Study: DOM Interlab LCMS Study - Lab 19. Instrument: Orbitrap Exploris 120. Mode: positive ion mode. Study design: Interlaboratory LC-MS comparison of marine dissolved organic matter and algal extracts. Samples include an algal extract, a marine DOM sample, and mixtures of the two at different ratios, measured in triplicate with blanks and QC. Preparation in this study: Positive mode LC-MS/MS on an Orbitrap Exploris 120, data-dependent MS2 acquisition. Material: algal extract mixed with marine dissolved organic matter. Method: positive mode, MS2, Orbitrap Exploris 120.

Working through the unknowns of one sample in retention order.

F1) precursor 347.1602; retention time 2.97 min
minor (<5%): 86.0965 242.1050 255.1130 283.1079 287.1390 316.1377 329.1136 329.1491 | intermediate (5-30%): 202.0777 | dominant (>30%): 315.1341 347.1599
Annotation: [M+H]+ of C18H22N2O5; a weak lead is COc1cc(-c2nc3c(n2O)C(=O)CC(C)(C)C3)cc(OC)c1OC or something close to it.
Assigned peaks: 347.1599: C18H23N2O5+ precursor; 315.1341: C17H19N2O4+ (CH4O lost); 287.1390: C16H19N2O3+ (C2H4O2 lost); 255.1130: C15H15N2O2+ (C3H8O3 lost)

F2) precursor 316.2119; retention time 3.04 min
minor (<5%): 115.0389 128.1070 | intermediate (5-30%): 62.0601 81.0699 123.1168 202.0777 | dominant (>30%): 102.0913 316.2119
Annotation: Ion C16H30NO5+, likely [M+H]+ of C16H29NO5; structure open. Likely class: Fatty Acyls.
Assigned peaks: 316.2119: C16H30NO5+ precursor; 128.1070: C7H14NO+; 123.1168: C9H15+; 115.0389: C5H7O3+; 102.0913: C5H12NO+; 81.0699: C6H9+; 62.0601: C2H8NO+
Chance of each structure for C16H29NO5 [M+H]+: 11% COC(=O)CCC(=O)OCCN1C(C)(C)CC(O)CC1(C)C; 3% CC1(C)CC(OC(=O)CCCC(=O)O)CC(C)(C)N1CCO (in silico); 3% COC(=O)CCC(=O)OC1CC(C)(C)N(CCO)C(C)(C)C1 (in silico); 83% not listed

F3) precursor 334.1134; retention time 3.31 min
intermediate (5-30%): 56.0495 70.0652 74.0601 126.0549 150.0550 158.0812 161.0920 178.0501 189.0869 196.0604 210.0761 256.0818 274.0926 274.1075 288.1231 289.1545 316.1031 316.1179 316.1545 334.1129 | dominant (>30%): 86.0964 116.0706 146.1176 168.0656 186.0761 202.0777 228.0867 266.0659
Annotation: Precursor loses H2O to 316.1031, C2H4O2 to 274.0926, C6H8O6 to 158.0812. Fragments with one fitting formula: 168.0656 C8H10NO3+, 161.0920 C6H13N2O3+, 158.0812 C7H12NO3+, 146.1176 C7H16NO2+, 126.0549 C6H8NO2+, 116.0706 C5H10NO2+, 86.0964 C5H12N+, 74.0601 C3H8NO+, 70.0652 C4H8N+, 56.0495 C3H6N+. No formula scored well. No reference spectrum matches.

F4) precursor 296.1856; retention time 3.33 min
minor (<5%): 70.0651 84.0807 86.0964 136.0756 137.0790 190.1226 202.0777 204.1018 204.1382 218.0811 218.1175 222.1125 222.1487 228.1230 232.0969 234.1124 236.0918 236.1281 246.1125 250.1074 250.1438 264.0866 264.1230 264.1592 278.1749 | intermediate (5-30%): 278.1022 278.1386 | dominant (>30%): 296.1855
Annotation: Tentative composition C16H26NO4+. This spectrum alone may not be enough to confirm it.

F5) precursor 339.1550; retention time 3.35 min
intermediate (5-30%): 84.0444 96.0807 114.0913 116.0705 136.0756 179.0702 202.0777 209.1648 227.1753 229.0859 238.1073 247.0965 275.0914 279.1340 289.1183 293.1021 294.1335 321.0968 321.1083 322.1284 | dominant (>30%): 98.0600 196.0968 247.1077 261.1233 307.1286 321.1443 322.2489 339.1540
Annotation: Ion C16H23N2O6+, likely [M+H]+ of C16H22N2O6; structure open. Likely class: Carboxylic acids and derivatives.
Assigned peaks: 339.1540: C16H23N2O6+ precursor; 322.1284: C16H20NO6+ (NH3 lost); 321.1443: C16H21N2O5+ (H2O lost); 307.1286: C15H19N2O5+ (CH4O lost); 294.1335: C15H20NO5+ (CH3NO lost); 293.1021: C15H17O6+ (CH6N2 lost); 289.1183: C15H17N2O4+ (CH6O2 lost); 279.1340: C14H19N2O4+ (C2H4O2 lost); 275.0914: C15H15O5+ (CH8N2O lost); 261.1233: C14H17N2O3+ (C2H6O3 lost); 247.1077: C13H15N2O3+ (C3H8O3 lost); 247.0965: C14H15O4+ (C2H8N2O2 lost); 238.1073: C12H16NO4+; 229.0859: C14H13O3+; 209.1648: C12H21N2O+; 196.0968: C10H14NO3+; 179.0702: C10H11O3+; 136.0756: C8H10NO+; 116.0705: C5H10NO2+; 114.0913: C6H12NO+; 98.0600: C5H8NO+; 96.0807: C6H10N+; 84.0444: C4H6NO+

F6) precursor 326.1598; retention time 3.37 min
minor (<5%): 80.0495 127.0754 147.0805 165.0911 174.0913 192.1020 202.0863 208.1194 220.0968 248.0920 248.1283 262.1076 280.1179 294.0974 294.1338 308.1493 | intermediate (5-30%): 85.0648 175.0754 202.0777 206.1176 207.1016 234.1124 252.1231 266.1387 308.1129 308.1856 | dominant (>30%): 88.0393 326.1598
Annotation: Ion C16H24NO6+, likely [M+H]+ of C16H23NO6; structure open.
Assigned peaks: 326.1598: C16H24NO6+ precursor; 308.1493: C16H22NO5+ (H2O lost); 294.1338: C15H20NO5+ (CH4O lost); 280.1179: C14H18NO5+ (C2H6O lost); 266.1387: C14H20NO4+ (C2H4O2 lost); 262.1076: C14H16NO4+ (C2H8O2 lost); 252.1231: C13H18NO4+ (C3H6O2 lost); 248.1283: C14H18NO3+ (C2H6O3 lost); 248.0920: C13H14NO4+ (C3H10O2 lost); 234.1124: C13H16NO3+ (C3H8O3 lost); 220.0968: C12H14NO3+; 207.1016: C12H15O3+; 206.1176: C12H16NO2+; 192.1020: C11H14NO2+; 175.0754: C11H11O2+; 174.0913: C11H12NO+; 165.0911: C10H13O2+; 147.0805: C10H11O+; 127.0754: C7H11O2+; 88.0393: C3H6NO2+; 85.0648: C5H9O+; 80.0495: C5H6N+

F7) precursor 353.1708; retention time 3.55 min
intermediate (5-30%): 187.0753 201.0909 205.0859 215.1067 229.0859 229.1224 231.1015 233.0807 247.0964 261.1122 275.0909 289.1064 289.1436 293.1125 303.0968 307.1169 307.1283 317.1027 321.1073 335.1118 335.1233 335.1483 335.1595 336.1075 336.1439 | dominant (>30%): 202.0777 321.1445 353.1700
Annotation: Reads as calcium adduct ion (CaC11H29N4O6+).

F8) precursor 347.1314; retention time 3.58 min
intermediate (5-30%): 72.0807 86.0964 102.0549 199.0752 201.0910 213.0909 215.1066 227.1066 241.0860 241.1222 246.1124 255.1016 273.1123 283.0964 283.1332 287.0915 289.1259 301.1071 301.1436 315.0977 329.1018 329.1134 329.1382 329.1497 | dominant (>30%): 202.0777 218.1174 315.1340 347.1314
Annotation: Fragments with one fitting formula: 102.0549 C4H8NO2+, 86.0964 C5H12N+, 72.0807 C4H10N+. No formula scored well. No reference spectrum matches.

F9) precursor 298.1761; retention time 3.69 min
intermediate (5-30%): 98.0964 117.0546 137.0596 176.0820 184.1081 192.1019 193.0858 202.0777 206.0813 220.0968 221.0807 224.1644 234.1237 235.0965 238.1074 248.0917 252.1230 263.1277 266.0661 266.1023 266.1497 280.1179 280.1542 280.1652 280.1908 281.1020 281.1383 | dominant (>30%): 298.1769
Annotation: Tentative composition C14H24N3O4+. This ion alone may not settle the call.
Assigned peaks: 298.1769: C14H24N3O4+ precursor; 280.1652: C14H22N3O3+ (H2O lost); 266.1497: C13H20N3O3+ (CH4O lost); 252.1230: C13H18NO4+ (CH6N2 lost); 238.1074: C12H16NO4+ (C2H8N2 lost); 234.1237: C12H16N3O2+ (C2H8O2 lost); 224.1644: C13H22NO2+ (CH2N2O2 lost); 220.0968: C12H14NO3+ (C2H10N2O lost); 206.0813: C11H12NO3+ (C3H12N2O lost); 193.0858: C11H13O3+; 192.1019: C11H14NO2+; 184.1081: C8H14N3O2+; 137.0596: C8H9O2+; 117.0546: C5H9O3+; 98.0964: C6H12N+

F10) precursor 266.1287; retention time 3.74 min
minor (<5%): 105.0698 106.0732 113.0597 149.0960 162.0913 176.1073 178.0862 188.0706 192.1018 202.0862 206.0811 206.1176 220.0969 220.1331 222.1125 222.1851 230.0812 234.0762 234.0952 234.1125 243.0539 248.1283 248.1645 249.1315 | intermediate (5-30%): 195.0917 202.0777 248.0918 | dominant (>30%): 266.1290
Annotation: Fragments with one fitting formula: 149.0960 C10H13O+, 105.0698 C8H9+. No formula scored well. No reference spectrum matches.

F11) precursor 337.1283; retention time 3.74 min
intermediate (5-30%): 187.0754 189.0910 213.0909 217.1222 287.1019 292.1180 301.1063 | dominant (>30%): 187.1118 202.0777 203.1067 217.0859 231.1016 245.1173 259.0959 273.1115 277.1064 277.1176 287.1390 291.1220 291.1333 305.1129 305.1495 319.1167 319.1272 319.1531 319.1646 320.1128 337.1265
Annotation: Precursor loses H2O to 319.1167, CH2O2 to 291.1220, C2H4O2 to 277.1064, CH2O2 + H2O to 273.1115. No formula scored well. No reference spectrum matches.

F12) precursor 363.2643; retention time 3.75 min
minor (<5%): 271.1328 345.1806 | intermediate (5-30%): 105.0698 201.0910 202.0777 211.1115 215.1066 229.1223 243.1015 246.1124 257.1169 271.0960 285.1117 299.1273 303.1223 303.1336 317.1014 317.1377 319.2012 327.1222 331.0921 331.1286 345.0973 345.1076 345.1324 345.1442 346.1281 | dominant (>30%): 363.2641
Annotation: Reads as calcium adduct ion (CaC15H39N4O3+).

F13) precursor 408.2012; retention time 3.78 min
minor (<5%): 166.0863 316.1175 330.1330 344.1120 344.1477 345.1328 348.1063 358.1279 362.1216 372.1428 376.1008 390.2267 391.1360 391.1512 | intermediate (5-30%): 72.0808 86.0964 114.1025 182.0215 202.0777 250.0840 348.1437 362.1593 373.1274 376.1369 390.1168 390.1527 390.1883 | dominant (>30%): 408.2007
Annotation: Precursor loses C2H6O to 362.1593. Fragments with one fitting formula: 166.0863 C9H12NO2+, 114.1025 C5H12N3+, 86.0964 C5H12N+, 72.0808 C4H10N+. No formula scored well. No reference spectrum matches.

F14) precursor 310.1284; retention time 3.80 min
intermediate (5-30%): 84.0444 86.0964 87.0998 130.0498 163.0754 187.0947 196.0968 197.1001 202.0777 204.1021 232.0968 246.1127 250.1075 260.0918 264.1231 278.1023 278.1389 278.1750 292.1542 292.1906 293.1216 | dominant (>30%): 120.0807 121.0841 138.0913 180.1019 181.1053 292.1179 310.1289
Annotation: Ion C15H20NO6+, likely [M+H]+ of C15H19NO6; structure open.
Assigned peaks: 310.1289: C15H20NO6+ precursor; 292.1179: C15H18NO5+ (H2O lost); 278.1023: C14H16NO5+ (CH4O lost); 264.1231: C14H18NO4+ (CH2O2 lost); 260.0918: C14H14NO4+ (CH6O2 lost); 250.1075: C13H16NO4+ (C2H4O2 lost); 246.1127: C14H16NO3+ (CH2O2 + H2O lost); 232.0968: C13H14NO3+ (C2H6O3 lost); 204.1021: C12H14NO2+; 196.0968: C10H14NO3+; 180.1019: C10H14NO2+; 163.0754: C10H11O2+; 138.0913: C8H12NO+; 130.0498: C5H8NO3+; 120.0807: C8H10N+; 86.0964: C5H12N+; 84.0444: C4H6NO+

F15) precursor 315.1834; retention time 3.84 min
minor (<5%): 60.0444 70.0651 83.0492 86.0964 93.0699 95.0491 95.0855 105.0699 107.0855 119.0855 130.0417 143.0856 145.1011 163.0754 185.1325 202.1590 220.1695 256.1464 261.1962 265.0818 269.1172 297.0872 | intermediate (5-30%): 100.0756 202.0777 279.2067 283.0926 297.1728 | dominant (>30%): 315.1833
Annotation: Precursor loses H2O to 297.1728, HCl to 279.2067. Fragments with one fitting formula: 145.1011 C11H13+, 143.0856 C11H11+, 119.0855 C9H11+, 107.0855 C8H11+, 105.0699 C8H9+, 100.0756 C5H10NO+, 95.0855 C7H11+, 95.0491 C6H7O+, 93.0699 C7H9+, 86.0964 C5H12N+, 83.0492 C5H7O+, 70.0651 C4H8N+, 60.0444 C2H6NO+. No formula scored well. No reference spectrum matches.

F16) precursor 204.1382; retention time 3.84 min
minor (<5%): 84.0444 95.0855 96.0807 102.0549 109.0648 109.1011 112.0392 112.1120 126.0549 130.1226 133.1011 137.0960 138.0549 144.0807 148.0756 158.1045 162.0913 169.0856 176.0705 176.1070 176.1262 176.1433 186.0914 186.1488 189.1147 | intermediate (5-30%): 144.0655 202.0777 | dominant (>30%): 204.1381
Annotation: Tentative composition C13H18NO+. This spectrum alone may not be enough to confirm it.

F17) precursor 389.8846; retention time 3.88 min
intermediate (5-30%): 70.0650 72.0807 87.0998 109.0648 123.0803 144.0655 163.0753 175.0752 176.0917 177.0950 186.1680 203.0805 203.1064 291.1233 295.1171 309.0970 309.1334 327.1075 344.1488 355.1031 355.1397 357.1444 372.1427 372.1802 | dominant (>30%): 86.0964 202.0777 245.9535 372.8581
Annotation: Precursor loses NH3 to 372.8581. Fragments with one fitting formula: 144.0655 C6H10NO3+, 109.0648 C7H9O+, 86.0964 C5H12N+, 72.0807 C4H10N+, 70.0650 C4H8N+. No formula scored well. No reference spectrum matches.

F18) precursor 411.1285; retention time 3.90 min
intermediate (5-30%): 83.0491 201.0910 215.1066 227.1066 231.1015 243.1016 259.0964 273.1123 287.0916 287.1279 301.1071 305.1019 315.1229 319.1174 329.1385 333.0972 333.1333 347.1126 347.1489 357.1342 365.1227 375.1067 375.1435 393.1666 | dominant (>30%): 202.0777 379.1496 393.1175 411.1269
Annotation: Precursor loses H2O to 393.1175, 2 H2O to 375.1067, CH2O2 to 365.1227, CH2O2 + H2O to 347.1126. Fragments with one fitting formula: 83.0491 C5H7O+. No formula scored well. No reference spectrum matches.

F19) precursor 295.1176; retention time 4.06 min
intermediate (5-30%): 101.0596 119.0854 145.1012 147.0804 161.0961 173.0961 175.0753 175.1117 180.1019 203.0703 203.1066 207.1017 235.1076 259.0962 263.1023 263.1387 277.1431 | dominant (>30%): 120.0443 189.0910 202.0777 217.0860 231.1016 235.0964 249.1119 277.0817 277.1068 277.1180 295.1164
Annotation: Ion C15H19O6+, likely [M+H]+ of C15H18O6; structure open.
Assigned peaks: 295.1164: C15H19O6+ precursor; 277.1068: C15H17O5+ (H2O lost); 259.0962: C15H15O4+ (2 H2O lost); 249.1119: C14H17O4+ (CH2O2 lost); 235.0964: C13H15O4+ (C2H4O2 lost); 231.1016: C14H15O3+ (CH2O2 + H2O lost); 217.0860: C13H13O3+ (C2H6O3 lost); 207.1017: C12H15O3+ (C3H4O3 lost); 203.1066: C13H15O2+ (C2H4O4 lost); 203.0703: C12H11O3+ (C3H8O3 lost); 189.0910: C12H13O2+; 175.1117: C12H15O+; 175.0753: C11H11O2+; 173.0961: C12H13O+; 161.0961: C11H13O+; 147.0804: C10H11O+; 145.1012: C11H13+; 119.0854: C9H11+; 101.0596: C5H9O2+
